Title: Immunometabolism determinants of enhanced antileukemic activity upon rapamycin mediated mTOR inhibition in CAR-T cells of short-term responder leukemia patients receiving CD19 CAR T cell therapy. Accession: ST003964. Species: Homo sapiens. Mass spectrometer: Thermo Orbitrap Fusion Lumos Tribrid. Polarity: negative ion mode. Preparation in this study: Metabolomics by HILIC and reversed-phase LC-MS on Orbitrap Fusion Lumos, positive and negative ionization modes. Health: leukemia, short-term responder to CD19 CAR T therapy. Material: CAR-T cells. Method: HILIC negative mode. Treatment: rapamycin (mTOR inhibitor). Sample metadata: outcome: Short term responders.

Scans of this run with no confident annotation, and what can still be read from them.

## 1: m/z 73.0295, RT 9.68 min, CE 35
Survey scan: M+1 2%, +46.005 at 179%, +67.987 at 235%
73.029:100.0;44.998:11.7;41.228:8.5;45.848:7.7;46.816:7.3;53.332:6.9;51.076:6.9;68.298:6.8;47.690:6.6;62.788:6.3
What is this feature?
The ion is C3H5O2-. This scan alone may not settle the call.

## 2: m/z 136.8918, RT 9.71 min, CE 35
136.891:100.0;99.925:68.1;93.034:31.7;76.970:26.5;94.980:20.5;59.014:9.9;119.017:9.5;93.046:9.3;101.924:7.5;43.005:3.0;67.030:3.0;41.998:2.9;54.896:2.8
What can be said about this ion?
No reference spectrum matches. No formula scored well.

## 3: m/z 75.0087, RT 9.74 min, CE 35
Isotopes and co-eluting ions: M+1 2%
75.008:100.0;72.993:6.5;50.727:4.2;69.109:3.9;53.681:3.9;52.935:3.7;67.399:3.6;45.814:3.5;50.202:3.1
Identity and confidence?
C2H3O3-; most likely C2H4O3 as [M-H]-. No structure assigned.

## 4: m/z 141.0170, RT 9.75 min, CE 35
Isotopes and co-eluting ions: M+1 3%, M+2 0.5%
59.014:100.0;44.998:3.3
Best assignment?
Likely salt cluster ion: C4H6O4Na-.

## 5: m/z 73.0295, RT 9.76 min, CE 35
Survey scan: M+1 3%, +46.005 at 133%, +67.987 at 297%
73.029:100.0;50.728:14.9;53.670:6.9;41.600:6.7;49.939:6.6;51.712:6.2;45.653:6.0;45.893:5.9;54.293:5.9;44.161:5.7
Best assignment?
The ion is C3H5O2-. This scan alone may not settle the call.

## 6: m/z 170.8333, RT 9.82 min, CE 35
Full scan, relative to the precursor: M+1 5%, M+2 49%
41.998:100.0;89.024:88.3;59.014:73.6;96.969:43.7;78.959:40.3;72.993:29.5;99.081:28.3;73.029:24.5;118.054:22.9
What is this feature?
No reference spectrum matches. No formula scored well.

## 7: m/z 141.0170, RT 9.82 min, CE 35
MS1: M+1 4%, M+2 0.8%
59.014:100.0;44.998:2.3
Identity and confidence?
Likely salt cluster ion: C4H6O4Na-.

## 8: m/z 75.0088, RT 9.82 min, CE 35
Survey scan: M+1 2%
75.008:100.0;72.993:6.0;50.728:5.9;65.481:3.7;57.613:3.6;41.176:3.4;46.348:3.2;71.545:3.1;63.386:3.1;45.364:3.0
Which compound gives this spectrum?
The ion is C2H3O3-. This scan alone may not settle the call.

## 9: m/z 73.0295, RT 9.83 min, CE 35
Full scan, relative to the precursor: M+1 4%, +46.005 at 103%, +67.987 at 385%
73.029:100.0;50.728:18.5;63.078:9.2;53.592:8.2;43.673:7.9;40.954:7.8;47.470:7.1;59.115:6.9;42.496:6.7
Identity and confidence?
The ion is C3H5O2-. This scan alone may not settle the call.

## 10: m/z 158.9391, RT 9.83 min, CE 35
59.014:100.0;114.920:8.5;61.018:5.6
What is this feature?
Likely inorganic or metal-containing ion. This scan alone may not settle the call. The spectrum may be mixed.

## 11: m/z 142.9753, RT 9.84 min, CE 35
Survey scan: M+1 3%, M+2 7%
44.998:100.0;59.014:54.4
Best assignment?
Likely salt cluster ion: C3H4O4K-.

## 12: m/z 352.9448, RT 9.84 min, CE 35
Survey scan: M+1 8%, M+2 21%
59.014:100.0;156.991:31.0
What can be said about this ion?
Likely salt cluster ion: C6H12O10PK2-.

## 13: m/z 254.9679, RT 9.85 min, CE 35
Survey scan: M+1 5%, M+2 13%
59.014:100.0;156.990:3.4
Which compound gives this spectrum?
Likely salt cluster ion: C6H9O6K2-.

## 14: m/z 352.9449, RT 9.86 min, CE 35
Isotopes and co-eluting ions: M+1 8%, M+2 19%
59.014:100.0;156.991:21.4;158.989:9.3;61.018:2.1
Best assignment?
Likely salt cluster ion: C6H12O10PK2-.

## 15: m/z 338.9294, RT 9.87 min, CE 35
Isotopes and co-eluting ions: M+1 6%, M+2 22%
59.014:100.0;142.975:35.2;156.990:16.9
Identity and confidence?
Likely salt cluster ion: C5H10O10PK2-.

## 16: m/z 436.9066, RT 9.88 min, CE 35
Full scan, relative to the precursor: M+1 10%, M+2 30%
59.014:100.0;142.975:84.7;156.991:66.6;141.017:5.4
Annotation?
Likely salt cluster ion: C5H7O14PNa5-.
